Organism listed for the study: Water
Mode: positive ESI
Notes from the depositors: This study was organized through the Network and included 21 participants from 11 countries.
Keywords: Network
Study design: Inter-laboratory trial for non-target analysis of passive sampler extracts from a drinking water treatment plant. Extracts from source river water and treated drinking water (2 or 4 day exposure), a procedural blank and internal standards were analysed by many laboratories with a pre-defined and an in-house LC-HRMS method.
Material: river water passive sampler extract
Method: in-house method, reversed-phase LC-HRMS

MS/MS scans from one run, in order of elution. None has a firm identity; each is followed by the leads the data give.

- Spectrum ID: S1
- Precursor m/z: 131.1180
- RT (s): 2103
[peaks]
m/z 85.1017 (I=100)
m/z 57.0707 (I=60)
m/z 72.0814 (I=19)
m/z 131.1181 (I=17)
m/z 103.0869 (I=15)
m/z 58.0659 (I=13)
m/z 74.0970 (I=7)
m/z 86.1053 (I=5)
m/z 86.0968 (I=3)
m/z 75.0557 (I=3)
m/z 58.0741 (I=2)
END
C6H15N2O+; most likely C6H14N2O as [M+H]+. No structure assigned.
Peak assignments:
  57.0707 = C4H9+ (C2H6N2O lost)
  58.0659 = C3H8N+ (C3H7NO lost)
  72.0814 = C4H10N+ (C2H5NO lost)
  74.0970 = C4H12N+ (C2H3NO lost)
  103.0869 = C4H11N2O+ (C2H4 lost)
  131.1181 = C6H15N2O+ (precursor)
Candidates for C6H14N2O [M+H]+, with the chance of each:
  N-butyl-N-ethylnitrous amide, CCCCN(CC)N=O (31%)
  not listed (69%)

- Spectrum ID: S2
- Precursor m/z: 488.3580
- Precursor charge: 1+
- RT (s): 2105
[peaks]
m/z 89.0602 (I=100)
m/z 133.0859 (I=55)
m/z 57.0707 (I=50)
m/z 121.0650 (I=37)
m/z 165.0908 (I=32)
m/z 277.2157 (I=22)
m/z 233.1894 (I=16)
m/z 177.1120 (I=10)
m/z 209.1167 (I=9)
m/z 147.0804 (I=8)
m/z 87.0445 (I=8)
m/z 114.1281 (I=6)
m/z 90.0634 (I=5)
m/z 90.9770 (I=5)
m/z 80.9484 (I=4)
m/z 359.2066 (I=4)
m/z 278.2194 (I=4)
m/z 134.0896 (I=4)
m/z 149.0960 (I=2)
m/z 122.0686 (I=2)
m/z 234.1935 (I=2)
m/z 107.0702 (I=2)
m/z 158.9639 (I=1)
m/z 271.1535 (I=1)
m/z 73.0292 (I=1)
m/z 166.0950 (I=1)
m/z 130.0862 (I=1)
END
Likely CC(C)(C)CC(C)(C)c1ccc(OCCOCCOCCOCCOCCOCCO)cc1 (C26H46O7, [M+NH4]+). Class: Benzene and substituted derivatives.
Peak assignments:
  57.0707 = C4H9+ (*C(C)(C)C)
  87.0445 = C4H7O2+
  121.0650 = C8H9O+
  147.0804 = C10H11O+
  165.0908 = C10H13O2+
  209.1167 = C12H17O3+
  233.1894 = C16H25O+ (*CCOc1ccc(C(C)(C)CC(C)(C)C)cc1)
  359.2066 = C18H31O7+ (*c1ccc(OCCOCCOCCOCCOCCOCCO)cc1)
Candidates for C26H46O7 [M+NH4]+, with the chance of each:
  CC(C)(C)CC(C)(C)c1ccc(OCCOCCOCCOCCOCCOCCO)cc1 (77%)
  not listed (23%)

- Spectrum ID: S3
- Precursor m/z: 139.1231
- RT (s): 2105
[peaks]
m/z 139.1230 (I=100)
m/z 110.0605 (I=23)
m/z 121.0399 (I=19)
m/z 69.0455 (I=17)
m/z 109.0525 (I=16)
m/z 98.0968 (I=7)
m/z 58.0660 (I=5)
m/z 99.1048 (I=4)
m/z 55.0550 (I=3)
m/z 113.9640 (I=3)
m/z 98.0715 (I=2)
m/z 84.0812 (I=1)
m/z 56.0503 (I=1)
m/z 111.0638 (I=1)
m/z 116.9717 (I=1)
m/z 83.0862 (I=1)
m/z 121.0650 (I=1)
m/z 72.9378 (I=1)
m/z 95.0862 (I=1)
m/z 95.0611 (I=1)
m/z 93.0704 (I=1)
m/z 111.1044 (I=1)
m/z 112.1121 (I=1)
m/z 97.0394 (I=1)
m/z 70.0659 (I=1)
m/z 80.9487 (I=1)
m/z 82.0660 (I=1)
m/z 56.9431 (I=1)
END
Best ion formula, uncertain: C8H15N2+. This spectrum alone may not be enough to confirm it.

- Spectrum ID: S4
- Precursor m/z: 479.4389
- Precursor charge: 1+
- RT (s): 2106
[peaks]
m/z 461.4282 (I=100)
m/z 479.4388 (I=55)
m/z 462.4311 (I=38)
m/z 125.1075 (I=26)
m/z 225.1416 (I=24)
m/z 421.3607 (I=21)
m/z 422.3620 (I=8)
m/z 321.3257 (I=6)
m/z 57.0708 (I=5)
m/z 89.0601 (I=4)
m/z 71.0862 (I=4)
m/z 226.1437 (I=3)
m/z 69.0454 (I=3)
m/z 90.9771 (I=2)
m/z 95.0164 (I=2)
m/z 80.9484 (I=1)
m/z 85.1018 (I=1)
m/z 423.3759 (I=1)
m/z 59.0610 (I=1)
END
Precursor loses H2O to 461.4282. Small ions: 125.1075 C7H13N2+. No confident formula. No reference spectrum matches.

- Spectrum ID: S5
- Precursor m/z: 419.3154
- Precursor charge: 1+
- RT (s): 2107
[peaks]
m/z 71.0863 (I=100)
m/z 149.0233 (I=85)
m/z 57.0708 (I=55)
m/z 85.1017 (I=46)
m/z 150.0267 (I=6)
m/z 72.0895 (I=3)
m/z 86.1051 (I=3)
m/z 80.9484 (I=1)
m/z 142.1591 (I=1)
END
C26H43O4+; most likely C26H42O4 as [M+H]+. No structure assigned. Class: Benzene and substituted derivatives.
Peak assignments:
  57.0708 = C4H9+
  71.0863 = C5H11+
  85.1017 = C6H13+
  149.0233 = C8H5O3+
Candidates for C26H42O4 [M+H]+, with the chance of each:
  Diisononyl phthalate, CC(C)CCCCCCOC(=O)c1ccccc1C(=O)OCCCCCCC(C)C (30%)
  Bis(3,5,5-trimethylhexyl) phthalate, CC(CCOC(=O)c1ccccc1C(=O)OCCC(C)CC(C)(C)C)CC(C)(C)C (5%)
  bis(2,4-dimethylheptyl) benzene-1,2-dicarboxylate, CCCC(C)CC(C)COC(=O)c1ccccc1C(=O)OCC(C)CC(C)CCC (3%)
  not listed (62%)

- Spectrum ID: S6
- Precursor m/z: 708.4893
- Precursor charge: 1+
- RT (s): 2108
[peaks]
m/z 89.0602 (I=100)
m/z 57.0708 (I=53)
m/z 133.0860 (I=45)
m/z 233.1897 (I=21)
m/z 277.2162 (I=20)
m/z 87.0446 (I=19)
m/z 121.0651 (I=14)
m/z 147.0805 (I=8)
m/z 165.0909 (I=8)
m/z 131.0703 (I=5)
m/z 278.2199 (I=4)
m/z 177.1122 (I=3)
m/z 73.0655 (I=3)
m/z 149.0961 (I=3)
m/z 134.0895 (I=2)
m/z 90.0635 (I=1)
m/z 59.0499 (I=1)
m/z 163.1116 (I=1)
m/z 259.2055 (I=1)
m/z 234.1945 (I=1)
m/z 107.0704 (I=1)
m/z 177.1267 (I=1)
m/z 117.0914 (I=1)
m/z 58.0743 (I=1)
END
Likely Octoxynol-11, CC(C)(C)CC(C)(C)c1ccc(OCCOCCOCCOCCOCCOCCOCCOCCOCCOCCOCCO)cc1 (C36H66O12, [M+NH4]+).
Peak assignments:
  57.0708 = C4H9+ (*C(C)(C)C)
  87.0446 = C4H7O2+
  89.0602 = C4H9O2+ (*CCOCCO)
  121.0651 = C8H9O+
  131.0703 = C6H11O3+
  133.0860 = C6H13O3+ (*CCOCCOCCO)
  147.0805 = C10H11O+
  165.0909 = C10H13O2+
  233.1897 = C16H25O+ (*CCOc1ccc(C(C)(C)CC(C)(C)C)cc1)
  277.2162 = C18H29O2+ (*CCOCCOc1ccc(C(C)(C)CC(C)(C)C)cc1)
Candidates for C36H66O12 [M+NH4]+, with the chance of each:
  Octoxynol-11, CC(C)(C)CC(C)(C)c1ccc(OCCOCCOCCOCCOCCOCCOCCOCCOCCOCCOCCO)cc1 (76%)
  CCCCCCCCc1ccc(OCCOCCOCCOCCOCCOCCOCCOCCOCCOCCOCCO)cc1 (3%)
  not listed (21%)

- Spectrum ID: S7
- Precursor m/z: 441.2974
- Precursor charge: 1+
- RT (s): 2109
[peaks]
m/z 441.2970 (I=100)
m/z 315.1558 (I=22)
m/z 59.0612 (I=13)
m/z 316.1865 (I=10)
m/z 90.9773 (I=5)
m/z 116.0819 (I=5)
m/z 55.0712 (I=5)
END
Composition C26H42NaO4+; not identified further. This scan alone may not settle the call.

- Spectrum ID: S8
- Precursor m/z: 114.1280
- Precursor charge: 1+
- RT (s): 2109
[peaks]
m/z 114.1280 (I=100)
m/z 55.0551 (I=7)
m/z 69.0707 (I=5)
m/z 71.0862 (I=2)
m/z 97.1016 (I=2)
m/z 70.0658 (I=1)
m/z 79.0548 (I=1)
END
Best ion formula, uncertain: C7H16N+. This scan alone may not settle the call.
Peak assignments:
  55.0551 = C4H7+ (C3H9N lost)
  69.0707 = C5H9+ (C2H7N lost)
  70.0658 = C4H8N+ (C3H8 lost)
  71.0862 = C5H11+ (C2H5N lost)
  97.1016 = C7H13+ (NH3 lost)
  114.1280 = C7H16N+ (precursor)

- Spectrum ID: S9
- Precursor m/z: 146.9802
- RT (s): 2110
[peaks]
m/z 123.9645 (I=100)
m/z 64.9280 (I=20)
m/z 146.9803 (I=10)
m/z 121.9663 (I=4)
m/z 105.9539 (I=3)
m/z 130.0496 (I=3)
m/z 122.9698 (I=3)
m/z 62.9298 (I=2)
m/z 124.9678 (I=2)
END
Reads as inorganic or metal-containing ion.

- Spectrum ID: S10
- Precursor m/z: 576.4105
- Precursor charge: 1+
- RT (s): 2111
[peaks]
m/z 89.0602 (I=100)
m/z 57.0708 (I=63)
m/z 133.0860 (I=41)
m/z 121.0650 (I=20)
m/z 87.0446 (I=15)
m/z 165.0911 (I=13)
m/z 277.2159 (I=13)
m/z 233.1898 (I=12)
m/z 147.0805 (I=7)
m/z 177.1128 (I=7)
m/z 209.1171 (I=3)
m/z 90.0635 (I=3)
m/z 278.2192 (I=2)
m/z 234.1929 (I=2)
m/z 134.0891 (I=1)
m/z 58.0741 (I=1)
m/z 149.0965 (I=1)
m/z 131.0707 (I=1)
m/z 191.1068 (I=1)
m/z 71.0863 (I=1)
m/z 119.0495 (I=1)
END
Likely Anapoe-X-114, CC(C)(C)CC(C)(C)c1ccc(OCCOCCOCCOCCOCCOCCOCCOCCO)cc1 (C30H54O9, [M+NH4]+).
Peak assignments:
  57.0708 = C4H9+ (*C(C)(C)C)
  87.0446 = C4H7O2+
  89.0602 = C4H9O2+ (*CCOCCO)
  121.0650 = C8H9O+
  133.0860 = C6H13O3+ (*CCOCCOCCO)
  147.0805 = C10H11O+
  165.0911 = C10H13O2+
  177.1128 = C8H17O4+ (*CCOCCOCCOCCO)
  233.1898 = C16H25O+ (*CCOc1ccc(C(C)(C)CC(C)(C)C)cc1)
  277.2159 = C18H29O2+ (*CCOCCOc1ccc(C(C)(C)CC(C)(C)C)cc1)
Candidates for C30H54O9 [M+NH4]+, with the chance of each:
  Anapoe-X-114, CC(C)(C)CC(C)(C)c1ccc(OCCOCCOCCOCCOCCOCCOCCOCCO)cc1 (72%)
  not listed (28%)

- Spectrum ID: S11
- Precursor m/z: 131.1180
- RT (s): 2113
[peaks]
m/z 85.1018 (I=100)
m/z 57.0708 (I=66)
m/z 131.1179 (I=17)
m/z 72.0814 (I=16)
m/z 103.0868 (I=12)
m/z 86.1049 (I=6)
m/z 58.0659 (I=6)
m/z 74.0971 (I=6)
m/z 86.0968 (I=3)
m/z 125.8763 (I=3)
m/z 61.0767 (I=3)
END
C6H15N2O+; most likely C6H14N2O as [M+H]+. No structure assigned.

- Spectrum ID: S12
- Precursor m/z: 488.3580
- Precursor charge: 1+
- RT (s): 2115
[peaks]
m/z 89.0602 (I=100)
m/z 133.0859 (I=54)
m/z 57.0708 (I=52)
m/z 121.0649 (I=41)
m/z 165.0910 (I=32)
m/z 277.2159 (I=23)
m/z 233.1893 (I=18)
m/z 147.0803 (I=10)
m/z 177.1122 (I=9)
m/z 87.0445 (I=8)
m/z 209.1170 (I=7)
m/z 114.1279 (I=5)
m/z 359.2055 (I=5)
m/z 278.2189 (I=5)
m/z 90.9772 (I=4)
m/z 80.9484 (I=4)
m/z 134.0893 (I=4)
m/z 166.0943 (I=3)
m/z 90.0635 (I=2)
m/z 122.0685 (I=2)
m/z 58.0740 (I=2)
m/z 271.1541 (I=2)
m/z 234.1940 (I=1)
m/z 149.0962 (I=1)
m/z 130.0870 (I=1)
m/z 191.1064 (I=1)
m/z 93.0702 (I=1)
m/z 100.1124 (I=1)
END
Likely CC(C)(C)CC(C)(C)c1ccc(OCCOCCOCCOCCOCCOCCO)cc1 (C26H46O7, [M+NH4]+).
Peak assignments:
  57.0708 = C4H9+ (*C(C)(C)C)
  87.0445 = C4H7O2+
  121.0649 = C8H9O+
  147.0803 = C10H11O+
  165.0910 = C10H13O2+
  209.1170 = C12H17O3+
  233.1893 = C16H25O+ (*CCOc1ccc(C(C)(C)CC(C)(C)C)cc1)
  359.2055 = C18H31O7+ (*c1ccc(OCCOCCOCCOCCOCCOCCO)cc1)
Candidates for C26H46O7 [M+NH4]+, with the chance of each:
  CC(C)(C)CC(C)(C)c1ccc(OCCOCCOCCOCCOCCOCCO)cc1 (76%)
  not listed (24%)

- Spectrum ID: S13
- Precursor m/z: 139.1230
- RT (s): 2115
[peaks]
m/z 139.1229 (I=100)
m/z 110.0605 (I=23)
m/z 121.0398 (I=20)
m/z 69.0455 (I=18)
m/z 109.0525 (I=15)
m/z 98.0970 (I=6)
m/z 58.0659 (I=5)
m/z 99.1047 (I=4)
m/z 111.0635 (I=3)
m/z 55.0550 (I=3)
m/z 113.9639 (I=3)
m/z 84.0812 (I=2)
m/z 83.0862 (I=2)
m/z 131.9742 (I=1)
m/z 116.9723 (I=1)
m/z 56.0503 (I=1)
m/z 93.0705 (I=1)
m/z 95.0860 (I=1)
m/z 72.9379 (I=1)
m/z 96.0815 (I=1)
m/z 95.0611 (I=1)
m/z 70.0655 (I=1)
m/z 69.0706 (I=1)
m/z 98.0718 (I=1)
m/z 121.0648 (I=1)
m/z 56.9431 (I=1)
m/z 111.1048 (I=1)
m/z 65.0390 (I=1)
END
Best ion formula, uncertain: C8H15N2+. This spectrum alone may not be enough to confirm it.

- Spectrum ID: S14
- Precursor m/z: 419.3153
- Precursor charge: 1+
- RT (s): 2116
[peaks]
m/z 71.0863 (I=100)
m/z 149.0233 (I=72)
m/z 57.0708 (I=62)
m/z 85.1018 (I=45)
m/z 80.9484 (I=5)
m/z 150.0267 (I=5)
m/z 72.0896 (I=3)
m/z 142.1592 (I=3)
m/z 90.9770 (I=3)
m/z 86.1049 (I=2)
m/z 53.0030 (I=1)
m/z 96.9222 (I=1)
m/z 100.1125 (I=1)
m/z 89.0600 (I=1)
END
C26H43O4+; most likely C26H42O4 as [M+H]+. No structure assigned.
Peak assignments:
  57.0708 = C4H9+
  71.0863 = C5H11+
  85.1018 = C6H13+
  149.0233 = C8H5O3+
Candidates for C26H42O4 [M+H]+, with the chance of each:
  Diisononyl phthalate, CC(C)CCCCCCOC(=O)c1ccccc1C(=O)OCCCCCCC(C)C (30%)
  Bis(3,5,5-trimethylhexyl) phthalate, CC(CCOC(=O)c1ccccc1C(=O)OCCC(C)CC(C)(C)C)CC(C)(C)C (5%)
  bis(2,4-dimethylheptyl) benzene-1,2-dicarboxylate, CCCC(C)CC(C)COC(=O)c1ccccc1C(=O)OCC(C)CC(C)CCC (3%)
  not listed (62%)

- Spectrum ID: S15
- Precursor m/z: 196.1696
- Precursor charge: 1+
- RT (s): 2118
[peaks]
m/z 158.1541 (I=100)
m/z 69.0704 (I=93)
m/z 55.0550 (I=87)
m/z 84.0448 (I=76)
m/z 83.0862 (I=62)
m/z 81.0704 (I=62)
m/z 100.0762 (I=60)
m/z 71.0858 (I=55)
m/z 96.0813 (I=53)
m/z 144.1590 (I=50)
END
Tentatively N-prop-2-ynylnonanamide, C#CCNC(=O)CCCCCCCC (C12H21NO, [M+H]+).
Peak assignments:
  55.0550 = C4H7+
  69.0704 = C5H9+
  71.0858 = C5H11+
  81.0704 = C6H9+
  83.0862 = C6H11+
  84.0448 = C4H6NO+
  96.0813 = C6H10N+
  100.0762 = C5H10NO+ (C7H12 lost)
  158.1541 = C9H20NO+ (C3H2 lost)
Candidates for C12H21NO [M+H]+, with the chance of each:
  N-prop-2-ynylnonanamide, C#CCNC(=O)CCCCCCCC (51%)
  undecanoyl cyanide, CCCCCCCCCCC(=O)C#N (3%)
  not listed (46%)

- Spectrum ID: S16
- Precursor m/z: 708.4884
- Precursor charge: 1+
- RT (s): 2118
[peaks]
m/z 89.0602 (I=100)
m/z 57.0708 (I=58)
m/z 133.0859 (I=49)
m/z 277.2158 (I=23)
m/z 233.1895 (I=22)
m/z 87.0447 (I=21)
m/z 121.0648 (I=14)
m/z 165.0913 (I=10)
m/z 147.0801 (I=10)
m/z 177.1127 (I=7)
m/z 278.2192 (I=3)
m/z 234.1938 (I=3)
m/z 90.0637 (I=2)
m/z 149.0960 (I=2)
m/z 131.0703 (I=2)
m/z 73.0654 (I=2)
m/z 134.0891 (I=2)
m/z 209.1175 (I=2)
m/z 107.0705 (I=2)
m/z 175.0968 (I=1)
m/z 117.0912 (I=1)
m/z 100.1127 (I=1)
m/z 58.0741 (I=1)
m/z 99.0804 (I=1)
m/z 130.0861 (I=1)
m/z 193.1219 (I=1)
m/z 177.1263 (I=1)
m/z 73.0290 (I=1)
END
Likely Octoxynol-11, CC(C)(C)CC(C)(C)c1ccc(OCCOCCOCCOCCOCCOCCOCCOCCOCCOCCOCCO)cc1 (C36H66O12, [M+NH4]+).
Peak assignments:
  57.0708 = C4H9+ (*C(C)(C)C)
  87.0447 = C4H7O2+
  89.0602 = C4H9O2+ (*CCOCCO)
  121.0648 = C8H9O+
  133.0859 = C6H13O3+ (*CCOCCOCCO)
  147.0801 = C10H11O+
  165.0913 = C10H13O2+
  177.1127 = C8H17O4+ (*CCOCCOCCOCCO)
  233.1895 = C16H25O+ (*CCOc1ccc(C(C)(C)CC(C)(C)C)cc1)
  277.2158 = C18H29O2+ (*CCOCCOc1ccc(C(C)(C)CC(C)(C)C)cc1)
Candidates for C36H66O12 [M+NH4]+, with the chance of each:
  Octoxynol-11, CC(C)(C)CC(C)(C)c1ccc(OCCOCCOCCOCCOCCOCCOCCOCCOCCOCCOCCO)cc1 (76%)
  CCCCCCCCc1ccc(OCCOCCOCCOCCOCCOCCOCCOCCOCCOCCOCCO)cc1 (3%)
  not listed (21%)

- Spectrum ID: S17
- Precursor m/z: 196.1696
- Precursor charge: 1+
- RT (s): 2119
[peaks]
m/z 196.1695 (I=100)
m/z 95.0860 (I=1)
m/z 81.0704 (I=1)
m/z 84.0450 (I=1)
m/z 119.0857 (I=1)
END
C12H22NO+; most likely C12H21NO as [M+H]+. No structure assigned.
Peak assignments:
  81.0704 = C6H9+
  84.0450 = C4H6NO+
  95.0860 = C7H11+
  119.0857 = C9H11+ (C3H11NO lost)
  196.1695 = C12H22NO+ (precursor)

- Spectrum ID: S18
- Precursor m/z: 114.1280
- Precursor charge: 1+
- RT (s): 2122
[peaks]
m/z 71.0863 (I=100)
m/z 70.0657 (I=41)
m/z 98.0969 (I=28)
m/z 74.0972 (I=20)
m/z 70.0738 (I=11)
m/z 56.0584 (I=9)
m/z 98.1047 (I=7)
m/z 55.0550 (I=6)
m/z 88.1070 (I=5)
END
Best ion formula, uncertain: C7H16N+.
Peak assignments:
  55.0550 = C4H7+ (C3H9N lost)
  70.0657 = C4H8N+ (C3H8 lost)
  71.0863 = C5H11+ (C2H5N lost)
  74.0972 = C4H12N+ (C3H4 lost)
  98.0969 = C6H12N+ (CH4 lost)

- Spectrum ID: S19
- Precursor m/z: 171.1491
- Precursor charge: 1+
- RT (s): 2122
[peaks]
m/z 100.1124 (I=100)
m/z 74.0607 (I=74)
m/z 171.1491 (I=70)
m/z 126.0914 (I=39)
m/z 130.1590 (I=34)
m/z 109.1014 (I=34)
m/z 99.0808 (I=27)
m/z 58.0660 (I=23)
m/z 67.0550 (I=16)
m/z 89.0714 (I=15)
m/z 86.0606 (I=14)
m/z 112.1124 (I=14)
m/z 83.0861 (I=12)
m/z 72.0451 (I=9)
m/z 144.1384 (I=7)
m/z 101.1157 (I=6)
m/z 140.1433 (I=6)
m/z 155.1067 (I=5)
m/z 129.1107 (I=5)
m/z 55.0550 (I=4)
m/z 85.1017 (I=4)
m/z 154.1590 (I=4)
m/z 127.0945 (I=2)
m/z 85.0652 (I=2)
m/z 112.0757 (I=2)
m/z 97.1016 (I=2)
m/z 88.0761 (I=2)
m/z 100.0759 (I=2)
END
C9H19N2O+; most likely C9H18N2O as [M+H]+. No structure assigned.
Peak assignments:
  55.0550 = C4H7+
  58.0660 = C3H8N+
  67.0550 = C5H7+
  72.0451 = C3H6NO+ (C6H13N lost)
  74.0607 = C3H8NO+ (C6H11N lost)
  83.0861 = C6H11+ (C3H8N2O lost)
  85.1017 = C6H13+ (C3H6N2O lost)
  86.0606 = C4H8NO+ (C5H11N lost)
  89.0714 = C3H9N2O+ (C6H10 lost)
  99.0808 = C6H11O+ (C3H8N2 lost)
  100.1124 = C6H14N+ (C3H5NO lost)
  109.1014 = C8H13+ (CH6N2O lost)
  112.1124 = C7H14N+ (C2H5NO lost)
  126.0914 = C7H12NO+ (C2H7N lost)
  144.1384 = C8H18NO+ (HCN lost)
  171.1491 = C9H19N2O+ (precursor)
